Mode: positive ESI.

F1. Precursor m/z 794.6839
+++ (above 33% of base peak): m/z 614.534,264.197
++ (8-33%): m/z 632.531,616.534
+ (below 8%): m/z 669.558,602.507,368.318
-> The ion is C48H92NO7+. This scan alone may not settle the call. Eluted at 24.2 min.

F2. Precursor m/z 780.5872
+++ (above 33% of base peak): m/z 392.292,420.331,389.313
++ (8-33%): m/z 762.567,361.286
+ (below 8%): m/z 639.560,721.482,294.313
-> Ion formula probably C45H83NO7P+. This scan alone may not settle the call. Eluted at 22.6 min.

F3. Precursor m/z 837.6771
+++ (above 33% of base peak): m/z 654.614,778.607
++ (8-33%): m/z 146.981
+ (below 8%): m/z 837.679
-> Likely the lipid SM 42:1;O2 (C47H95N2O6P, [M+Na]+). Eluted at 23.9 min.
Annotated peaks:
- 837.679 C47H95N2NaO6P+ precursor
- 778.607 C44H86NNaO6P+
- 146.981 C2H5NaO4P+

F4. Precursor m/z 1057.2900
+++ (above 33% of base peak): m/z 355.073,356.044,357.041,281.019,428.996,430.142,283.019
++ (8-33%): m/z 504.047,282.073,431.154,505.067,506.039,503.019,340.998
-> Likely siloxane background ion. This scan alone may not settle the call. Eluted at 24.9 min.

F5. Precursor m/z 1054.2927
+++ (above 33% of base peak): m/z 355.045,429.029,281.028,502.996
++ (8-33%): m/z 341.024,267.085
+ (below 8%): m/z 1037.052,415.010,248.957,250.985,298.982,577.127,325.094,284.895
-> Likely siloxane background ion. This scan alone may not settle the call. Eluted at 25.0 min.

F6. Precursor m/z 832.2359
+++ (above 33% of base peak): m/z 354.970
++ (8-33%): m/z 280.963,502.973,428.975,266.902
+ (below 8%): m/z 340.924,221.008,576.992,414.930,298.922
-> Likely siloxane background ion. This scan alone may not settle the call. Eluted at 23.3 min.

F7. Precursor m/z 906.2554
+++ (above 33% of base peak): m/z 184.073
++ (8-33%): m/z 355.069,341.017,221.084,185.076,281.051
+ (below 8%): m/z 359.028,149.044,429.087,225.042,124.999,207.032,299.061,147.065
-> Likely siloxane background ion. Eluted at 24.0 min.

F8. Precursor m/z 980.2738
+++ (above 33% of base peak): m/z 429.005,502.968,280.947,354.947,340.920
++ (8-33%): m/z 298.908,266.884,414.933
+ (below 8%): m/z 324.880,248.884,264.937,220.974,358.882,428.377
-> Likely siloxane background ion. This scan alone may not settle the call. Eluted at 24.4 min.

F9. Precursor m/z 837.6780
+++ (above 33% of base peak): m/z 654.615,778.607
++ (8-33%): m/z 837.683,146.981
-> Likely the lipid SM 42:1;O2 (C47H95N2O6P, [M+Na]+). Eluted at 24.2 min.
Annotated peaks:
- 837.683 C47H95N2NaO6P+ precursor
- 778.607 C44H86NNaO6P+
- 146.981 C2H5NaO4P+

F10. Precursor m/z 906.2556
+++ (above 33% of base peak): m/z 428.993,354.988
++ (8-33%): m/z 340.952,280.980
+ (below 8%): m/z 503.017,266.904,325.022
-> Likely siloxane background ion. This scan alone may not settle the call. Eluted at 23.9 min.

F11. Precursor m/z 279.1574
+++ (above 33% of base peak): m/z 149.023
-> Likely formula C16H22O4 ([M+H]+, ion C16H23O4+). Class: Benzene and substituted derivatives. Eluted at 24.5 min.
Chance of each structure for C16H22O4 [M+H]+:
- Dibutyl phthalate, CCCCOC(=O)c1ccccc1C(=O)OCCCC (0.27)
- Diisobutyl phthalate, CC(C)COC(=O)c1ccccc1C(=O)OCC(C)C (0.07)
- Octyl hydrogen phthalate, CCCCCCCCOC(=O)c1ccccc1C(=O)O (0.07)
- not listed (0.59)
Annotated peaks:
- 149.023 C8H5O3+

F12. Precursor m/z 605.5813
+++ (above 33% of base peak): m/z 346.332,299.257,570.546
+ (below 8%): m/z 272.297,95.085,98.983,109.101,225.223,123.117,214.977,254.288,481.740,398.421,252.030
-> Mass differences fit H2O + NH3 to 570.546. Low-mass fragments fit 109.101 C8H13+, 95.085 C7H11+. Eluted at 22.4 min.

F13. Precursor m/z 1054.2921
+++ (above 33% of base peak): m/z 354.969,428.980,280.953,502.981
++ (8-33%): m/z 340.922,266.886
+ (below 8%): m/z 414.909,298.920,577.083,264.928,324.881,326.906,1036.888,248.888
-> Likely siloxane background ion. This scan alone may not settle the call. Eluted at 24.8 min.

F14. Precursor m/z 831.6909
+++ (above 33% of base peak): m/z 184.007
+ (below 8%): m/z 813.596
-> Likely formula C47H95N2O7P ([M+H]+, ion C47H96N2O7P+). This scan alone may not settle the call. Eluted at 22.3 min.

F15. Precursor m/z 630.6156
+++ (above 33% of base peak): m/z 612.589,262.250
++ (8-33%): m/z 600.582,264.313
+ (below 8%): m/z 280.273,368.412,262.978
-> Ion formula probably C42H80NO2+. This scan alone may not settle the call. Eluted at 24.5 min.

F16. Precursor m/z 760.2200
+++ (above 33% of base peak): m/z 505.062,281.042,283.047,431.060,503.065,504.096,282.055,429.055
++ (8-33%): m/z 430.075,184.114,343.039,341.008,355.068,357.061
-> Likely siloxane background ion. This scan alone may not settle the call. Eluted at 22.5 min.

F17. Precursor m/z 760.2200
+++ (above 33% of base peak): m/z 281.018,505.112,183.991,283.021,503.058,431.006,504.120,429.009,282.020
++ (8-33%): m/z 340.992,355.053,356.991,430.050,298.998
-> Likely siloxane background ion. This scan alone may not settle the call. Eluted at 22.6 min.

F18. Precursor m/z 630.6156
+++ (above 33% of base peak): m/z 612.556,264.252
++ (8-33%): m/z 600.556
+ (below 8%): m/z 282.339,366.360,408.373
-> Likely inorganic or metal-containing ion. Eluted at 24.2 min.

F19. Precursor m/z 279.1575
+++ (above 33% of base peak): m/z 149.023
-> Likely formula C16H22O4 ([M+H]+, ion C16H23O4+). Class: Benzene and substituted derivatives. Eluted at 24.9 min.
Chance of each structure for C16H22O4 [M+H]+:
- Dibutyl phthalate, CCCCOC(=O)c1ccccc1C(=O)OCCCC (0.27)
- Diisobutyl phthalate, CC(C)COC(=O)c1ccccc1C(=O)OCC(C)C (0.07)
- Octyl hydrogen phthalate, CCCCCCCCOC(=O)c1ccccc1C(=O)O (0.06)
- not listed (0.60)
Annotated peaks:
- 149.023 C8H5O3+

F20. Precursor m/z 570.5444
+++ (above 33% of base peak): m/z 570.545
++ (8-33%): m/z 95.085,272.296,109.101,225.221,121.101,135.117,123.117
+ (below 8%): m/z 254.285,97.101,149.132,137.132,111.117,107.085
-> Low-mass fragments fit 149.132 C11H17+, 137.132 C10H17+, 135.117 C10H15+, 123.117 C9H15+, 121.101 C9H13+, 111.117 C8H15+, 109.101 C8H13+, 107.085 C8H11+, 97.101 C7H13+, 95.085 C7H11+. Eluted at 22.5 min.

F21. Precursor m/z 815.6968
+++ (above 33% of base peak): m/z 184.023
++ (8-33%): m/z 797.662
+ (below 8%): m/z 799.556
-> Ion formula probably C47H96N2O6P+. Eluted at 24.8 min.

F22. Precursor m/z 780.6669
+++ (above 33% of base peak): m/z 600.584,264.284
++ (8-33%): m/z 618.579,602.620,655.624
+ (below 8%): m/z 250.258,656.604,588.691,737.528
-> Likely formula C47H91NO8 ([M+H-H2O]+, ion C47H90NO7+). Class: Sphingolipids. This scan alone may not settle the call. Eluted at 23.8 min.
Annotated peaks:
- 618.579 C40H76NO3+
- 602.620 C41H80NO+
- 600.584 C41H76O2+•

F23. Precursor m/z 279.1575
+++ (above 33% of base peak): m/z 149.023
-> Likely formula C16H22O4 ([M+H]+, ion C16H23O4+). Class: Benzene and substituted derivatives. Eluted at 24.3 min.
Chance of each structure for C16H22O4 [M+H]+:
- Dibutyl phthalate, CCCCOC(=O)c1ccccc1C(=O)OCCCC (0.27)
- Diisobutyl phthalate, CC(C)COC(=O)c1ccccc1C(=O)OCC(C)C (0.08)
- Octyl hydrogen phthalate, CCCCCCCCOC(=O)c1ccccc1C(=O)O (0.07)
- not listed (0.58)
Annotated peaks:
- 149.023 C8H5O3+

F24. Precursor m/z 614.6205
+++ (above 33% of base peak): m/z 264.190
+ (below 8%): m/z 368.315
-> The ion is C42H80NO+. This scan alone may not settle the call. Eluted at 25.1 min.

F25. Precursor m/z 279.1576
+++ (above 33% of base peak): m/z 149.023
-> Likely formula C16H22O4 ([M+H]+, ion C16H23O4+). Class: Benzene and substituted derivatives. Eluted at 25.1 min.
Chance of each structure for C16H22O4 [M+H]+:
- Dibutyl phthalate, CCCCOC(=O)c1ccccc1C(=O)OCCCC (0.27)
- Diisobutyl phthalate, CC(C)COC(=O)c1ccccc1C(=O)OCC(C)C (0.05)
- Octyl hydrogen phthalate, CCCCCCCCOC(=O)c1ccccc1C(=O)O (0.05)
- not listed (0.63)
Annotated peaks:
- 149.023 C8H5O3+

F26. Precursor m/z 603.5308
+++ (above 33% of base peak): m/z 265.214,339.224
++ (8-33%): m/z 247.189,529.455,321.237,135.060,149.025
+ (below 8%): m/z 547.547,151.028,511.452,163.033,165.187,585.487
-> The ion is C39H71O4+. This scan alone may not settle the call. Eluted at 23.1 min.

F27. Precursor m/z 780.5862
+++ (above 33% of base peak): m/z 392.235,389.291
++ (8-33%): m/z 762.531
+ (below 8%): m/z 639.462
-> Ion formula probably C45H83NO7P+. Class: Glycerophospholipids. Eluted at 22.5 min.
Annotated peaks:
- 389.291 C24H39NO3+•

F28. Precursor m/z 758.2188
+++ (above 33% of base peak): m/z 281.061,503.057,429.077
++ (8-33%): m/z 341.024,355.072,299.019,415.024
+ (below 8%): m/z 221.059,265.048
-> Likely siloxane background ion. This scan alone may not settle the call. Eluted at 22.4 min.

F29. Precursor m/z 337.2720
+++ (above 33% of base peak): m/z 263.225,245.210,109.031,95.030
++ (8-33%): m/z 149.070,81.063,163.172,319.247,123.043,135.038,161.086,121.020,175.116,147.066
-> Ion formula probably C21H37O3+. Much of the strong signal is not assigned to this ion. Eluted at 22.3 min.

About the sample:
Species: Homo sapiens
Mass spectrometer: LTQ Velos ETD
Preparation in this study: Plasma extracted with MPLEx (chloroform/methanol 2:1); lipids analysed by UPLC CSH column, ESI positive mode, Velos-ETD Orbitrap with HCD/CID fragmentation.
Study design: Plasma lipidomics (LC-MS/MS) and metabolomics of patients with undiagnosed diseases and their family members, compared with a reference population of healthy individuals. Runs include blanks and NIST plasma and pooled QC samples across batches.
Method: LC-MS/MS lipidomics, positive mode
Clinical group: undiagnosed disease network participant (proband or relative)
Material: blood plasma
Dataset: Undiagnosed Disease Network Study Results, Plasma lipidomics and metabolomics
